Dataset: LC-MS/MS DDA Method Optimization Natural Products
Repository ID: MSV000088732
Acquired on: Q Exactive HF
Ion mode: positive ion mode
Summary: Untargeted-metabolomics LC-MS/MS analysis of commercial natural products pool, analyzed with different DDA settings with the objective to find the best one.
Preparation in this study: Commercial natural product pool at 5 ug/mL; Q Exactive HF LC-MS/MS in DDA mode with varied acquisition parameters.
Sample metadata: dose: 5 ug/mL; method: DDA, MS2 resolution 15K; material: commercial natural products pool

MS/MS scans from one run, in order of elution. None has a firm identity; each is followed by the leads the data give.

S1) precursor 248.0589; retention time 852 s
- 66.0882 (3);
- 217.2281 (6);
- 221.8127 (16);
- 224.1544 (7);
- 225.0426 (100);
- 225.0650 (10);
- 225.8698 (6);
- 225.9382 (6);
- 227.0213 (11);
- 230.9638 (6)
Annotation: Likely siloxane background ion. Estimated probability 0.95.

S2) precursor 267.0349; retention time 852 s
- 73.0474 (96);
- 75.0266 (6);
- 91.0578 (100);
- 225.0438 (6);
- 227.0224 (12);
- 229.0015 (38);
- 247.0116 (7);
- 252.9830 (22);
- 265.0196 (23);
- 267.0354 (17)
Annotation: Likely metal adduct ion. A better scan would help confirm this. Estimated probability 0.95.

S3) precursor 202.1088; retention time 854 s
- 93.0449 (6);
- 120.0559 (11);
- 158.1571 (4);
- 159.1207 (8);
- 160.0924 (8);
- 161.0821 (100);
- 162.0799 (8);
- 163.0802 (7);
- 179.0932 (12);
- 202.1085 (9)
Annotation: Composition C10H12N5+; not identified further. A better scan would help confirm this. Estimated probability 0.98.
Peaks: 93.0449: C5H5N2+ | 120.0559: C6H6N3+ (loss of C4H6N2) | 161.0821: C8H9N4+ (loss of C2H3N) | 202.1085: C10H12N5+ (precursor)

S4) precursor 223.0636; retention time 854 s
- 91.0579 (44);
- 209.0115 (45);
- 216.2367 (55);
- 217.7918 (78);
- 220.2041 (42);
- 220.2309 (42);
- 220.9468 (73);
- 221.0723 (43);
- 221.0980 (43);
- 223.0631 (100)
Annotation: Likely metal adduct ion. A better scan would help confirm this. Estimated probability 0.82.

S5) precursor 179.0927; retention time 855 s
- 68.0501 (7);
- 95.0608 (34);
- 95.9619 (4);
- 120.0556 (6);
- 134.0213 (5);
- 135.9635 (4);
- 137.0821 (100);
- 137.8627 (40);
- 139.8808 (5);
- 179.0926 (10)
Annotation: Likely formula C8H10N4O ([M+H]+, ion C8H11N4O+). A better scan would help confirm this. Estimated probability 0.79.
Peaks: 68.0501: C4H6N+ | 95.0608: C5H7N2+ (loss of C3H4N2O) | 120.0556: C6H6N3+ (loss of C2H5NO) | 137.0821: C6H9N4+ (loss of C2H2O) | 179.0926: C8H11N4O+ (precursor)

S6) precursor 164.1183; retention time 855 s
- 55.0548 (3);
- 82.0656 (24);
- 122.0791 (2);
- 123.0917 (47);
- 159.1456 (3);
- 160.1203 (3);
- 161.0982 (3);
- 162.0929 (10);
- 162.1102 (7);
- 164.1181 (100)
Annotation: Composition C9H14N3+; not identified further. A better scan would help confirm this. Estimated probability 0.98.
Peaks: 55.0548: C4H7+ | 82.0656: C5H8N+ (loss of C4H6N2) | 123.0917: C7H11N2+ (loss of C2H3N) | 164.1181: C9H14N3+ (precursor)

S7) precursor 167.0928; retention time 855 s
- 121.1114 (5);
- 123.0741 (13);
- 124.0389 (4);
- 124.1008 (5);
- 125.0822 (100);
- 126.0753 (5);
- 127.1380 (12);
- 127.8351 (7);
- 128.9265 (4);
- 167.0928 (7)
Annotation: Likely formula C7H10N4O ([M+H]+, ion C7H11N4O+). Estimated probability 0.86.
Candidates for C7H10N4O [M+H]+, with the chance of each: CC(=O)Nc1nnc(C)c(C)n1 (in silico), p=7% | N-(2-amino-6-methylpyrimidin-4-yl)acetamide, CC(=O)Nc1cc(C)nc(N)n1, p=4% | other, p=89%
Peaks: 125.0822: C5H9N4+ (loss of C2H2O) | 167.0928: C7H11N4O+ (precursor)

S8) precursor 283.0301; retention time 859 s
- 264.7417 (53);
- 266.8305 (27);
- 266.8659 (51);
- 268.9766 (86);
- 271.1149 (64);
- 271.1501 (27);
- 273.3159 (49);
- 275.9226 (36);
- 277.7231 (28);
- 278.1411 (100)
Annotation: Likely inorganic or metal-containing ion. A better scan would help confirm this. Estimated probability 0.78.

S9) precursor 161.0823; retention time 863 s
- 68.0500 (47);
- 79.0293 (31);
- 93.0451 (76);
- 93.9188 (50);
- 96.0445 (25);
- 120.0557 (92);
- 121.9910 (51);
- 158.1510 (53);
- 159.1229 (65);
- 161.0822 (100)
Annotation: Composition C8H9N4+; not identified further. A better scan would help confirm this. Estimated probability 0.98.
Peaks: 68.0500: C4H6N+ (loss of C4H3N3) | 79.0293: C4H3N2+ (loss of C4H6N2) | 93.0451: C5H5N2+ (loss of C3H4N2) | 120.0557: C6H6N3+ (loss of C2H3N) | 161.0822: C8H9N4+ (precursor)

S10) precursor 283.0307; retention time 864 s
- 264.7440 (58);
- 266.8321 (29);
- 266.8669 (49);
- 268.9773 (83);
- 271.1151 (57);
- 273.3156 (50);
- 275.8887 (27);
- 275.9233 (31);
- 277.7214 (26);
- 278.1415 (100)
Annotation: Likely inorganic or metal-containing ion. A better scan would help confirm this. Estimated probability 0.78.

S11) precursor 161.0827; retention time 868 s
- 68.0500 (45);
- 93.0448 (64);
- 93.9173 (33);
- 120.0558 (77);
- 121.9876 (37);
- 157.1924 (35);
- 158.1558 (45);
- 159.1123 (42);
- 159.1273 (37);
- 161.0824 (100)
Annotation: Composition C8H9N4+; not identified further. A better scan would help confirm this.

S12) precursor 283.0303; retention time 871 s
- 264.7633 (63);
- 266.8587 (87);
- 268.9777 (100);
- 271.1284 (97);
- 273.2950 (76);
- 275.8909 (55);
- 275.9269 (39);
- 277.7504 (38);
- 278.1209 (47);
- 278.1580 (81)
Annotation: Likely inorganic or metal-containing ion. A better scan would help confirm this. Estimated probability 0.78.

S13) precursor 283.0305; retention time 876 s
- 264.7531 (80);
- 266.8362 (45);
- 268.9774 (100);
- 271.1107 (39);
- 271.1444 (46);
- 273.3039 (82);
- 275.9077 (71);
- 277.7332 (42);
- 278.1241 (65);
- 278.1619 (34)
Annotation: Likely inorganic or metal-containing ion. A better scan would help confirm this. Estimated probability 0.78.

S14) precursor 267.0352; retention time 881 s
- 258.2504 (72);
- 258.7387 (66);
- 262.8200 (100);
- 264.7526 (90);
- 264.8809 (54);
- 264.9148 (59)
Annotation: Likely inorganic or metal-containing ion. Estimated probability 0.80.

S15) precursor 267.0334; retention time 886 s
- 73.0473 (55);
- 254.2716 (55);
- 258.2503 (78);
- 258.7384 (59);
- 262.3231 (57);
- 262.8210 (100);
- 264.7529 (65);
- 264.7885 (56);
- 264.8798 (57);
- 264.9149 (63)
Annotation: Likely inorganic or metal-containing ion. Estimated probability 0.80.

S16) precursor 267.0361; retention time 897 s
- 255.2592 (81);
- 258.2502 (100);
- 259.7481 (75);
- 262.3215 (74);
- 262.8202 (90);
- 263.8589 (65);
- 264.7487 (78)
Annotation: Likely metal adduct ion. A better scan would help confirm this. Estimated probability 0.90.

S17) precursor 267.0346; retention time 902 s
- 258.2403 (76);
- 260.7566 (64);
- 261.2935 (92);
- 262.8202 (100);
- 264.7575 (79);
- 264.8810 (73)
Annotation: Likely inorganic or metal-containing ion. Estimated probability 0.65.

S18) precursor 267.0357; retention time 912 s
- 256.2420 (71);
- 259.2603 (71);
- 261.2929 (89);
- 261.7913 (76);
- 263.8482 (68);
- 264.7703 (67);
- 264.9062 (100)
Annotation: Likely metal adduct ion. A better scan would help confirm this. Estimated probability 0.95.

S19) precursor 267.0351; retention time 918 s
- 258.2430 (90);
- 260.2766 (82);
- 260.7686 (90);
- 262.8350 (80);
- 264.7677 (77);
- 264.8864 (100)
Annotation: Likely inorganic or metal-containing ion. Estimated probability 0.65.

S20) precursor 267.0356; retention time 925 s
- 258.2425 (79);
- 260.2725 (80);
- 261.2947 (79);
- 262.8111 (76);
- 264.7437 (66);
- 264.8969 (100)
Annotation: Likely metal adduct ion. A better scan would help confirm this. Estimated probability 0.95.

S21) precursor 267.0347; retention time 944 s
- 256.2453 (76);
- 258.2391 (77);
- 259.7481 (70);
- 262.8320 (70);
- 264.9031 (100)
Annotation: Likely inorganic or metal-containing ion. Estimated probability 0.65.

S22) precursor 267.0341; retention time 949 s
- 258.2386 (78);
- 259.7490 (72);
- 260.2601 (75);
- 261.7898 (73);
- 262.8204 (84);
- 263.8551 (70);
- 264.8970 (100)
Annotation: Likely inorganic or metal-containing ion. Estimated probability 0.65.
